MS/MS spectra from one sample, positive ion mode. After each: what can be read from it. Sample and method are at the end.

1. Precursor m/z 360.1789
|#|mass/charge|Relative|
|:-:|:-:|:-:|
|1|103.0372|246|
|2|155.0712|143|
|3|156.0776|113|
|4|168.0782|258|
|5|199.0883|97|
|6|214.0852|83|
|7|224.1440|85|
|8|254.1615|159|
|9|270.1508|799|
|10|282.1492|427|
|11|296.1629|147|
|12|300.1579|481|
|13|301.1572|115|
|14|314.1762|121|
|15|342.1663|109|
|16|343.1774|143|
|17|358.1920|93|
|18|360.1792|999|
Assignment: Best ion formula, uncertain: C20H26NO5+. This scan alone may not settle the call. Retention time: 3.2 min.

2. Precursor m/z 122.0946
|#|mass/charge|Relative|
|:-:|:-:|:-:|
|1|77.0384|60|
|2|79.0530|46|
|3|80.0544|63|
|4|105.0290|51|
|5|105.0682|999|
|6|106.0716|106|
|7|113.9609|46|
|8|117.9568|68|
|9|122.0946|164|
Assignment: Neutral losses: NH3 to 105.0682. Fragments with one fitting formula: 77.0384 C6H5+. No formula scored well. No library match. Retention time: 3.2 min.

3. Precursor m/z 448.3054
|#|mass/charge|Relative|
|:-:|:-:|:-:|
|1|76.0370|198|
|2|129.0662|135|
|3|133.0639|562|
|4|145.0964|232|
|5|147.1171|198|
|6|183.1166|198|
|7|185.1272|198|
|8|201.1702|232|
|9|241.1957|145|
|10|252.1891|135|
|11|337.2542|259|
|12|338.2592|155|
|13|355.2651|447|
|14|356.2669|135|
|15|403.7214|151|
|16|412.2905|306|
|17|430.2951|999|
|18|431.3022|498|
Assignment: Ion C26H42NO5+, likely [M+H]+ of C26H41NO5; structure open. Retention time: 3.3 min.

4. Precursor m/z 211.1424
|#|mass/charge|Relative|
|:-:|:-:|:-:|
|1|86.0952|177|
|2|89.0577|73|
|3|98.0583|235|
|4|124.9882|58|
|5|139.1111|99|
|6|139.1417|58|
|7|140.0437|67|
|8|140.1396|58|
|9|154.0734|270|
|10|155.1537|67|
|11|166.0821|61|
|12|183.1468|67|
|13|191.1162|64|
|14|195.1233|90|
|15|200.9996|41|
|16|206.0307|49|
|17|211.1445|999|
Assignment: Ion formula C11H19N2O2+; adduct and structure open. This scan alone may not settle the call. Retention time: 3.3 min.

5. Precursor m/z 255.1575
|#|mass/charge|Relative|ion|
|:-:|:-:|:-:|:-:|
|1|83.0801|83||
|2|84.9484|121||
|3|109.0998|192|C8H13+|
|4|131.0482|89||
|5|137.0913|80||
|6|139.0623|89||
|7|149.1297|192||
|8|151.1082|83|C8H16NaO+|
|9|151.1430|95||
|10|167.1401|124|C9H20NaO+ loss of C3H4O3|
|11|193.1591|80||
|12|195.1360|999|C10H20NaO2+ loss of C2H4O2|
|13|195.1626|77||
|14|196.1396|130||
|15|199.0912|83||
|16|213.1582|95||
|17|223.0752|112||
|18|255.1589|151|C12H24NaO4+ precursor|
Assignment: Best ion formula, uncertain: C12H24NaO4+. Estimated probability 0.83. Retention time: 3.4 min.

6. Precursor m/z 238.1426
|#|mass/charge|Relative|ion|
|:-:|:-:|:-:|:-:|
|1|91.0523|47||
|2|94.0654|59|C6H8N+|
|3|97.0992|49||
|4|116.9856|45||
|5|119.0785|84||
|6|121.1014|66|C9H13+|
|7|124.0367|47||
|8|129.0647|59||
|9|136.1154|80||
|10|148.0765|180|C9H10NO+ loss of C4H10O2|
|11|163.0633|74|C9H9NO2+•|
|12|178.1209|400|C11H16NO+ loss of C2H4O2|
|13|179.1235|105||
|14|191.1591|84||
|15|199.0615|49||
|16|211.0582|72||
|17|235.0590|55||
|18|238.1421|999|C13H20NO3+ precursor|
Assignment: Ion C13H20NO3+, likely [M+H]+ of C13H19NO3; structure open. This scan alone may not settle the call. Estimated probability 0.83. Retention time: 3.4 min.

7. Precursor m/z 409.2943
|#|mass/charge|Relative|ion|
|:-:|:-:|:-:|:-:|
|1|81.0695|68|C6H9+|
|2|101.0565|88||
|3|105.0678|111||
|4|119.0822|76||
|5|133.0987|100||
|6|159.1160|111|C12H15+|
|7|161.1303|188||
|8|185.1336|70||
|9|199.1455|131||
|10|205.1223|80|C13H17O2+|
|11|207.1366|104|C13H19O2+|
|12|213.1625|71|C16H21+|
|13|318.1538|71||
|14|319.2448|73|C17H35O5+ loss of C7H6|
|15|337.2516|184|C24H33O+ loss of H8O4|
|16|355.2608|999|C24H35O2+ loss of 3 H2O|
|17|356.2671|265||
|18|373.2744|377|C24H37O3+ loss of 2 H2O|
Assignment: [M+H]+ of C24H40O5; probably Muricholic acid, CC(CCC(=O)O)C1CCC2C3C(O)C(O)C4CC(O)CCC4(C)C3CCC12C or a near isomer. Likely class: Steroids and steroid derivatives. Estimated probability 0.82. Retention time: 3.4 min.
Ranked candidates for C24H40O5 [M+H]+: Muricholic acid, CC(CCC(=O)O)C1CCC2C3C(O)C(O)C4CC(O)CCC4(C)C3CCC12C (43%) | 3beta,5alpha,6beta-Trihydroxycholan-24-oic Acid, CC(CCC(=O)O)C1CCC2C3CC(O)C4(O)CC(O)CCC4(C)C3CCC12C (6%) | 3alpha,11beta,12beta-Trihydroxy-5beta-cholan-24-oic Acid, CC(CCC(=O)O)C1CCC2C3CCC4CC(O)CCC4(C)C3C(O)C(O)C12C (6%) | CC(CCC(=O)O)C1CCC2C3C(O)CC4CC(O)CCC4(C)C3C(O)CC12C (5%) | Cygnocholic acid, CC(CCC(=O)O)C1CC(O)C2C3C(O)CC4CC(O)CCC4(C)C3CCC12C (5%) | not listed (35%)

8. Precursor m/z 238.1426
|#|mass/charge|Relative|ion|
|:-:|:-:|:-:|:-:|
|1|109.0512|38||
|2|117.0661|41||
|3|118.0559|54||
|4|119.0767|57||
|5|121.0774|57||
|6|122.0492|43||
|7|128.0654|40||
|8|136.1111|217|C9H14N+|
|9|148.0721|239||
|10|149.0644|49||
|11|149.0793|66||
|12|149.1064|45||
|13|150.1272|79|C10H16N+ loss of C3H4O3|
|14|178.1214|695|C11H16NO+ loss of C2H4O2|
|15|179.1214|84||
|16|217.0004|50||
|17|235.0466|41||
|18|238.1428|999|C13H20NO3+ precursor|
Assignment: Ion C13H20NO3+, likely [M+H]+ of C13H19NO3; structure open. This scan alone may not settle the call. Estimated probability 0.78. Retention time: 3.4 min.

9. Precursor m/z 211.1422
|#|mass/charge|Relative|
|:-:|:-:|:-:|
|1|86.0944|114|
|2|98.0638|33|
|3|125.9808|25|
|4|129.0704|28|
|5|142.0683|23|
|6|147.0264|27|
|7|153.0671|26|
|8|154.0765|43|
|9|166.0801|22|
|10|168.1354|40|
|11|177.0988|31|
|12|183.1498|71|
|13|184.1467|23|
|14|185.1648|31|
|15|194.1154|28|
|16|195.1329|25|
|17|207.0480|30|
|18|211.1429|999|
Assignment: Ion formula C11H19N2O2+; adduct and structure open. This scan alone may not settle the call. Retention time: 3.5 min.

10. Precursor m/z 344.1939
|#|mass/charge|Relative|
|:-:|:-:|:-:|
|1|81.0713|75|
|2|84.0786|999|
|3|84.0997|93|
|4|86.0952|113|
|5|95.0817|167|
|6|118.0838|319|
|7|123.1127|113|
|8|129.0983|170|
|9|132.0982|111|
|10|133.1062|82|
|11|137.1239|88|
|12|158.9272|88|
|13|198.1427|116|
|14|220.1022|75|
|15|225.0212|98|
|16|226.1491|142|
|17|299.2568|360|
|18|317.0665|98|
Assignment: Fragments with one fitting formula: 86.0952 C5H12N+. No formula scored well. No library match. Retention time: 3.5 min.

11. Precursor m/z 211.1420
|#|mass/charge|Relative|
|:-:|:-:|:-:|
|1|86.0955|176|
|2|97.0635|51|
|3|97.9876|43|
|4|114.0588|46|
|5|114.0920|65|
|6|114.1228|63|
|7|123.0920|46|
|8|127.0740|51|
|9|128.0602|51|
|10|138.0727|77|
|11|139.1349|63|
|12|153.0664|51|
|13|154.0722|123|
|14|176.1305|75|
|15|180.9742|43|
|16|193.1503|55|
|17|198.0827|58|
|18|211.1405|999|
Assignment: Fragments with one fitting formula: 114.0920 C6H12NO+, 86.0955 C5H12N+. Often a marker: 86.0955 (leucine or isoleucine immonium); isomers are possible. No formula scored well. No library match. Retention time: 3.5 min.

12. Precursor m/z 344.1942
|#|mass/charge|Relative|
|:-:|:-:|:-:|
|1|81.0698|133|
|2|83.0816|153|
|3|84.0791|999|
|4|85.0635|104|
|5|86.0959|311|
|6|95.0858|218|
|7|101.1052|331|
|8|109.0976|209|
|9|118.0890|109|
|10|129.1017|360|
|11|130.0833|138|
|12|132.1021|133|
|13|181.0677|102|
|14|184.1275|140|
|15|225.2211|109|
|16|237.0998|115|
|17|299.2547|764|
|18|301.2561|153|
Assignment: Fragments with one fitting formula: 132.1021 C6H14NO2+, 95.0858 C7H11+, 86.0959 C5H12N+, 81.0698 C6H9+. Often a marker: 86.0959 (leucine or isoleucine immonium); isomers are possible. No formula scored well. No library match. Retention time: 3.5 min.

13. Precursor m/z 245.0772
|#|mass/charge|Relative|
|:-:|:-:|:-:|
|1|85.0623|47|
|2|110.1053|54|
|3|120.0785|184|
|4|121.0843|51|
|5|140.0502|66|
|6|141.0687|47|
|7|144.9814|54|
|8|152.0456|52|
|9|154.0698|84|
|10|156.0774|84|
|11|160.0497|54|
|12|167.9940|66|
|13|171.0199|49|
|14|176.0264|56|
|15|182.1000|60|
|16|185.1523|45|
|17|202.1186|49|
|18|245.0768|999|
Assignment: Best ion formula, uncertain: C12H14NaO4+. This scan alone may not settle the call. Retention time: 3.5 min.

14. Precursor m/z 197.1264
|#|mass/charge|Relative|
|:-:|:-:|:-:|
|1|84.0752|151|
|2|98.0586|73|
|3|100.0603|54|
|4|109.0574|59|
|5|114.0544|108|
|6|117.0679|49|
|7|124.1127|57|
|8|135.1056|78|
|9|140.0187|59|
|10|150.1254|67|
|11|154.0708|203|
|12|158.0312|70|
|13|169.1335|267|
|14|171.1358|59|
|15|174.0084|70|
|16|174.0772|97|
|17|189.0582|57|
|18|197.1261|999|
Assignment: Fragments with one fitting formula: 114.0544 C5H8NO2+. No formula scored well. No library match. Retention time: 3.6 min.

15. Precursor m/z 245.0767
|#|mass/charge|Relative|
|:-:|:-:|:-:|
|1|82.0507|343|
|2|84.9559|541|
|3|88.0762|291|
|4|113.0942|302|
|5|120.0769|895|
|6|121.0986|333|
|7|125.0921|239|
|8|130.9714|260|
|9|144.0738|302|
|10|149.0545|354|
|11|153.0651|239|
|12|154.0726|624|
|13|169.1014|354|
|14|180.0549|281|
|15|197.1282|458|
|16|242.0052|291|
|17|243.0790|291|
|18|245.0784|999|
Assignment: Best ion formula, uncertain: C12H14NaO4+. This scan alone may not settle the call. Much of the strong signal is not assigned to this ion. Retention time: 3.6 min.

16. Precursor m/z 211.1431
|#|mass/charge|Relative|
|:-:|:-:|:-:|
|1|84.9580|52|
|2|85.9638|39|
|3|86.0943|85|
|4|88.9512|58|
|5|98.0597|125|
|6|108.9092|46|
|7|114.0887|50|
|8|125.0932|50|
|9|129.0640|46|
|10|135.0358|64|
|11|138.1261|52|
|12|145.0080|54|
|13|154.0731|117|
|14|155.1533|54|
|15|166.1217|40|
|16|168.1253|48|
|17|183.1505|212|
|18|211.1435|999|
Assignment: Ion formula C11H19N2O2+; adduct and structure open. Retention time: 3.6 min.

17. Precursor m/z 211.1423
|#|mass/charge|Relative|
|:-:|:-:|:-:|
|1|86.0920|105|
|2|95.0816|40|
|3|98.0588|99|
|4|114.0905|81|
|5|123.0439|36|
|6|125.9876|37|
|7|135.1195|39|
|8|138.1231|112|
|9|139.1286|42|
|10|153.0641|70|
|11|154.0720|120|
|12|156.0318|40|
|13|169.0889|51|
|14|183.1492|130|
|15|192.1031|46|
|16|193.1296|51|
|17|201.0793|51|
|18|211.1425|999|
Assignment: Ion formula C11H19N2O2+; adduct and structure open. This scan alone may not settle the call. Retention time: 3.6 min.

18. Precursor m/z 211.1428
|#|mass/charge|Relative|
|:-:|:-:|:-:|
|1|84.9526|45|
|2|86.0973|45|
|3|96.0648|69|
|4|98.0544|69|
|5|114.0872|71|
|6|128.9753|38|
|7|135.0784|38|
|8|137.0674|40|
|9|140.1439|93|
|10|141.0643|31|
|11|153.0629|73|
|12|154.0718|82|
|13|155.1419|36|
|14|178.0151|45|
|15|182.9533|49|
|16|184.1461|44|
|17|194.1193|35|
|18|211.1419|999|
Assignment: Ion formula C11H19N2O2+; adduct and structure open. This scan alone may not settle the call. Retention time: 3.6 min.

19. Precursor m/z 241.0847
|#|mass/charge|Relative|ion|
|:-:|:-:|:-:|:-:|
|1|84.0799|33||
|2|91.0518|25||
|3|103.0345|38||
|4|110.9741|40||
|5|128.0588|22||
|6|145.0655|41|C10H9O+ loss of C5H4O2|
|7|151.0533|29||
|8|152.0627|137|C12H8+•|
|9|153.0691|54||
|10|154.0736|21||
|11|156.0509|34||
|12|169.0610|32||
|13|173.0217|46||
|14|180.0732|30||
|15|197.0140|30||
|16|209.0582|999|C14H9O2+ loss of CH4O|
|17|210.0622|185||
|18|223.1570|21||
Assignment: [M+H]+ of C15H12O3, probably Methyl 2-benzoylbenzoate, COC(=O)c1ccccc1C(=O)c1ccccc1. Likely class: Benzene and substituted derivatives. Estimated probability 0.75. Retention time: 3.6 min.
Ranked candidates for C15H12O3 [M+H]+: Methyl 2-benzoylbenzoate, COC(=O)c1ccccc1C(=O)c1ccccc1 (75%) | not listed (25%)

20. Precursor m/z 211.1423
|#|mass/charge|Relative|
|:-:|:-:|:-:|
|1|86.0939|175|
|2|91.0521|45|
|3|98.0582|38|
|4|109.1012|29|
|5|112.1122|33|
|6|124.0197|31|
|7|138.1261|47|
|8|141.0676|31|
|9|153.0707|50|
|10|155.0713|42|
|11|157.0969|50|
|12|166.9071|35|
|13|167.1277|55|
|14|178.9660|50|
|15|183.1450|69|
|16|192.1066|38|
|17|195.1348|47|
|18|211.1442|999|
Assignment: Ion formula C11H19N2O2+; adduct and structure open. This scan alone may not settle the call. Retention time: 3.7 min.

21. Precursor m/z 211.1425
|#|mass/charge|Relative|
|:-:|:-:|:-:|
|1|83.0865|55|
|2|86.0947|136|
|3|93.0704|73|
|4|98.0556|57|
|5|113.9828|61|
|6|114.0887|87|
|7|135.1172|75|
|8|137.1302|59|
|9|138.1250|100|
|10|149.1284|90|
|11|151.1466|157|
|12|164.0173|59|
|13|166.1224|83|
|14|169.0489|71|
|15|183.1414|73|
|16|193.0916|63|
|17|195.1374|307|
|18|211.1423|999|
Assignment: Ion formula C11H19N2O2+; adduct and structure open. This scan alone may not settle the call. Retention time: 3.7 min.

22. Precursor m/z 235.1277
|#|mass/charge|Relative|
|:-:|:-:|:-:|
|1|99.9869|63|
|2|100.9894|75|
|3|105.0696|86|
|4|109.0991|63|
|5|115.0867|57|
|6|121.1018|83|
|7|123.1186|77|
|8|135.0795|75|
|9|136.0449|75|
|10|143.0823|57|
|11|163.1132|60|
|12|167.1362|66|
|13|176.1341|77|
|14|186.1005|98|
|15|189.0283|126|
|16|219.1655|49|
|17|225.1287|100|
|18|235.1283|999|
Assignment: Fragments with one fitting formula: 121.1018 C9H13+, 115.0867 C5H11N2O+, 105.0696 C8H9+. No formula scored well. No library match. Retention time: 3.7 min.

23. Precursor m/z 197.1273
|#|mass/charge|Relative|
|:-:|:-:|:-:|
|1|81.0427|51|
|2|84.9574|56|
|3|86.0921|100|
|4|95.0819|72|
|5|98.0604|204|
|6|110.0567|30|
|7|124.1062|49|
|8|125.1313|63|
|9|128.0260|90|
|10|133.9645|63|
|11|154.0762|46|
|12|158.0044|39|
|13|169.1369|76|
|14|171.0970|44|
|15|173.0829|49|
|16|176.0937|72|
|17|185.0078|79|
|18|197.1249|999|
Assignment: Fragments with one fitting formula: 125.1313 C9H17+, 98.0604 C5H8NO+. No formula scored well. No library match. Retention time: 3.8 min.

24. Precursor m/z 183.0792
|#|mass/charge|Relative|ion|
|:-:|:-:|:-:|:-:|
|1|86.0963|68||
|2|105.0321|931|C7H5O+ benzoyl|
|3|106.0375|72||
|4|113.9619|86||
|5|136.0860|58||
|6|138.0357|78||
|7|139.0075|68||
|8|140.0376|66||
|9|141.9536|78||
|10|147.0389|62||
|11|150.0399|56||
|12|156.0342|74||
|13|159.0839|56||
|14|159.9664|127||
|15|166.9650|56||
|16|169.0558|117||
|17|180.0295|58||
|18|183.0795|999|C13H11O+ precursor|
Assignment: [M+H]+ of C13H10O, probably Benzophenone, O=C(c1ccccc1)c1ccccc1. Likely class: Benzene and substituted derivatives. This scan alone may not settle the call. Estimated probability 0.83. Retention time: 3.8 min.
Ranked candidates for C13H10O [M+H]+: Benzophenone, O=C(c1ccccc1)c1ccccc1 (83%) | not listed (17%)

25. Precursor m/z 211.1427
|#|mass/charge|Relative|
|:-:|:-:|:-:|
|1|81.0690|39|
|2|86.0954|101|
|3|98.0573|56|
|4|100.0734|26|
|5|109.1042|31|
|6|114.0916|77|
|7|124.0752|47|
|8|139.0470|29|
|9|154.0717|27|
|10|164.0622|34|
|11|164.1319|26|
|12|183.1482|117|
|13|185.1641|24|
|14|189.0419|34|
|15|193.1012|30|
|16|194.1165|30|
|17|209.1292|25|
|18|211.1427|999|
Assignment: Tentatively Cyclo(proline-leucine), CC(C)CC1NC(=O)C2CCCN2C1=O or a related isomer (C11H18N2O2, [M+H]+). Retention time: 3.9 min.

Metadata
Species named by the depositors: Homo sapiens
Acquired on: maXis
Extract: SPE, 100% methanol elution
Strain: Propionibacterium acnes HL060PA1
Medium: reinforced clostridial medium
Method: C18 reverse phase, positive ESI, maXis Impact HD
Material: culture supernatant
Setting: anaerobic
Project: HMP cultures full set
